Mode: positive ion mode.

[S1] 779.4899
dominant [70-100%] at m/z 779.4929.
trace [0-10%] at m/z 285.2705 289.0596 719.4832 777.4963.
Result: Ion formula C38H76KO13+; adduct and structure open. Another ion of the same compound would help confirm this. RT 505 s.

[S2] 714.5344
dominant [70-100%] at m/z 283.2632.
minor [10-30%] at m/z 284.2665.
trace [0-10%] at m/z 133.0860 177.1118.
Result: Likely CCCCCCCCCCCCCCCC(=O)OCCOCCOCCOCCOCCOCCOCCOCCOCCOCCO or a close isomer (C36H72O12, [M+NH4]+). (p = 0.74). RT 508 s.
Chance of each structure for C36H72O12 [M+NH4]+: CCCCCCCCCCCCCCCC(=O)OCCOCCOCCOCCOCCOCCOCCOCCOCCOCCO, p=74%; something else, p=26%
Peak assignments: 283.2632 = C18H35O2+; 133.0860 = C6H13O3+

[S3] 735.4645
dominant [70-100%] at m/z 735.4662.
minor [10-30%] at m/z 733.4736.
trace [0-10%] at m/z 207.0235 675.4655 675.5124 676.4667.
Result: Ion formula C36H72KO12+; adduct and structure open. Another ion of the same compound would help confirm this. RT 508 s.

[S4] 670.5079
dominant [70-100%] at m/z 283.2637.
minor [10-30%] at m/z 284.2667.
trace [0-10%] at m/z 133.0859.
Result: Likely CCCCCCCCCCCCCCCC(=O)OCCOCCOCCOCCOCCOCCOCCOCCOCCO or a close isomer (C34H68O11, [M+NH4]+). Class: Fatty Acyls. (p = 0.71). RT 509 s.
Chance of each structure for C34H68O11 [M+NH4]+: CCCCCCCCCCCCCCCC(=O)OCCOCCOCCOCCOCCOCCOCCOCCOCCO, p=71%; something else, p=29%
Peak assignments: 283.2637 = C18H35O2+; 133.0859 = C6H13O3+

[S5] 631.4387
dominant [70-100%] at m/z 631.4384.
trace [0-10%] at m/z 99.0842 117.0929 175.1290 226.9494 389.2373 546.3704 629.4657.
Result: Best ion formula, uncertain: C32H64NaO10+. Another ion of the same compound would help confirm this. RT 510 s.

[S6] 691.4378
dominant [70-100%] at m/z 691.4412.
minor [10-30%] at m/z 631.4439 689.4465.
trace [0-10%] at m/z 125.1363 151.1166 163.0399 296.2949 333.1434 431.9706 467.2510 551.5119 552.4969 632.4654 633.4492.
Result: Ion formula C34H68KO11+; adduct and structure open. Another ion of the same compound would help confirm this. RT 511 s.

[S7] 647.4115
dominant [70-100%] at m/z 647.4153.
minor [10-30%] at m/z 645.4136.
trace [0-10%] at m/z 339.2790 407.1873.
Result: Best ion formula, uncertain: C32H64KO10+. Another ion of the same compound would help confirm this. RT 512 s.

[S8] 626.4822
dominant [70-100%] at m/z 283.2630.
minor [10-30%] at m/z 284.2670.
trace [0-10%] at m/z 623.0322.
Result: [M+NH4]+ of C32H64O10; a weak lead is CCCCCCCCCCCCCCCC(=O)OCCOCCOCCOCCOCCOCCOCCOCCO or something close to it. (p = 0.70). RT 513 s.
Chance of each structure for C32H64O10 [M+NH4]+: CCCCCCCCCCCCCCCC(=O)OCCOCCOCCOCCOCCOCCOCCOCCO, p=70%; something else, p=30%
Peak assignments: 283.2630 = C18H35O2+

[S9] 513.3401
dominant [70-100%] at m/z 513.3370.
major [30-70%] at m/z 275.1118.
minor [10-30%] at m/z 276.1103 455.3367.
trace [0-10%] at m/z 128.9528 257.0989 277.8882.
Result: Likely CCCCCCCCCCCCCCCC(=O)OCCOCCOCCOCCOCC(=O)O or a close isomer (C26H50O8, [M+Na]+). Class: Carboxylic acids and derivatives. (p = 0.75). RT 514 s.
Chance of each structure for C26H50O8 [M+Na]+: CCCCCCCCCCCCCCCC(=O)OCCOCCOCCOCCOCC(=O)O, p=75%; something else, p=25%

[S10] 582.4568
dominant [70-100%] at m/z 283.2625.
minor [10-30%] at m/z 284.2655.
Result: Likely CCCCCCCCCCCCCCCC(=O)OCCOCCOCCOCCOCCOCCOCCO or a close isomer (C30H60O9, [M+NH4]+). (p = 0.74). RT 515 s.
Chance of each structure for C30H60O9 [M+NH4]+: CCCCCCCCCCCCCCCC(=O)OCCOCCOCCOCCOCCOCCOCCO, p=74%; something else, p=26%
Peak assignments: 283.2625 = C18H35O2+

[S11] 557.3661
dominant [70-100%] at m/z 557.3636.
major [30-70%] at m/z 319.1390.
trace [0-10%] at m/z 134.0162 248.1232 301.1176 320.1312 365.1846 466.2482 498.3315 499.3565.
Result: [M+Na]+ of C28H54O9; a weak lead is CCCCCCCCCCCCCCCC(=O)OCCOCCOCCOCCOCCOCC(=O)O or something close to it. A better scan would help confirm this. (p = 0.69). RT 515 s.
Chance of each structure for C28H54O9 [M+Na]+: CCCCCCCCCCCCCCCC(=O)OCCOCCOCCOCCOCCOCC(=O)O, p=69%; something else, p=31%
Peak assignments: 557.3636 = C28H54NaO9+ (precursor); 499.3565 = C26H52NaO7+ loss of C2H2O2; 365.1846 = C16H29O9+ loss of C12H25Na

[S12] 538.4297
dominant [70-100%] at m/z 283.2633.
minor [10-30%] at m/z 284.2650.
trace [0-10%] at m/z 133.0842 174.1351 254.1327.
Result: Likely CCCCCCCCCCCCCCCC(=O)OCCOCCOCCOCCOCCOCCO or a close isomer (C28H56O8, [M+NH4]+). (p = 0.71). RT 517 s.
Chance of each structure for C28H56O8 [M+NH4]+: CCCCCCCCCCCCCCCC(=O)OCCOCCOCCOCCOCCOCCO, p=71%; something else, p=29%
Peak assignments: 283.2633 = C18H35O2+

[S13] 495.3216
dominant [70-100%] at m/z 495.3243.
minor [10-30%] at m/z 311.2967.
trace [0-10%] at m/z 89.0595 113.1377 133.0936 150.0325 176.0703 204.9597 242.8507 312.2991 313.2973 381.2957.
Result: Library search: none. Formula candidates: C30H43N2O4+ 0.21. Small ions: 89.0595 C4H9O2+. RT 540 s.

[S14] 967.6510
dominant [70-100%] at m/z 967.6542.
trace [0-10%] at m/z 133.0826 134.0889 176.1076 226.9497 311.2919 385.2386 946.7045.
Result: Ion formula C48H96NaO17+; adduct and structure open. Another ion of the same compound would help confirm this. RT 540 s.

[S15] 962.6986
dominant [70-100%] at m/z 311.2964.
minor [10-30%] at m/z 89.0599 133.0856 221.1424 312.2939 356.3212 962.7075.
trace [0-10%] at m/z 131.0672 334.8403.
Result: C48H100NO17+; most likely C48H96O17 as [M+NH4]+. No structure assigned. (p = 0.90). RT 541 s.
Chance of each structure for C48H96O17 [M+NH4]+: CCCCCCCCCCCCCCCCCC(=O)OCCOCCOCCOCCOCCOCCOCCOCCOCCOCCOCCOCCOCCOCCOCCO (in silico), p=20%; something else, p=80%
Peak assignments: 962.7075 = C48H100NO17+ (precursor); 311.2964 = C20H39O2+; 133.0856 = C6H13O3+; 89.0599 = C4H9O2+

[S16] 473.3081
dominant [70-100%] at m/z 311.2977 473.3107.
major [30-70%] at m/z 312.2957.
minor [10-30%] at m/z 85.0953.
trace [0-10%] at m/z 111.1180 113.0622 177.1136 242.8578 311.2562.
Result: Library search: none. No confident formula. Precursor loses C6H10O5 to 311.2562. Small ions: 111.1180 C8H15+. RT 541 s.

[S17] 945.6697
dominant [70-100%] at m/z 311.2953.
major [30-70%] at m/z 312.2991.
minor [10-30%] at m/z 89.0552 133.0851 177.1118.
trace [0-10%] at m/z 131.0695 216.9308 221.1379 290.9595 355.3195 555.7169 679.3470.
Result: C48H97O17+; most likely C48H96O17 as [M+H]+. No structure assigned. (p = 0.78). RT 542 s.
Chance of each structure for C48H96O17 [M+H]+: CCCCCCCCCCCCCCCCCC(=O)OCCOCCOCCOCCOCCOCCOCCOCCOCCOCCOCCOCCOCCOCCOCCO (in silico), p=19%; something else, p=81%
Peak assignments: 355.3195 = C22H43O3+; 311.2953 = C20H39O2+; 221.1379 = C10H21O5+; 177.1118 = C8H17O4+; 133.0851 = C6H13O3+; 131.0695 = C6H11O3+

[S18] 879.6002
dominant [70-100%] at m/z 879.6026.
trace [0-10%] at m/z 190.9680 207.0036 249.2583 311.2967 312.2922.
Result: Best ion formula, uncertain: C44H88NaO15+. Another ion of the same compound would help confirm this. (p = 0.71). RT 543 s.
Peak assignments: 879.6026 = C44H88NaO15+ (precursor); 311.2967 = C20H39O2+; 249.2583 = C18H33+; 190.9680 = CH3O11+

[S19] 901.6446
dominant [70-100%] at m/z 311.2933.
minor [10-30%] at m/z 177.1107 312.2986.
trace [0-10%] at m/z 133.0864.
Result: Best ion formula, uncertain: C46H93O16+. (p = 0.62). RT 543 s.
Chance of each structure for C46H92O16 [M+H]+: CCCCCCCCCCCCCCCCCC(=O)OCCOCCOCCOCCOCCOCCOCCOCCOCCOCCOCCOCCOCCOCCO, p=49%; something else, p=51%
Peak assignments: 311.2933 = C20H39O2+; 177.1107 = C8H17O4+; 133.0864 = C6H13O3+

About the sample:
Instrument: maXis
Treatment: Tyrosocholic acid
Time: 0 h
Setting: bioreactor
Data set: Bile Acid Bioreactor Samples
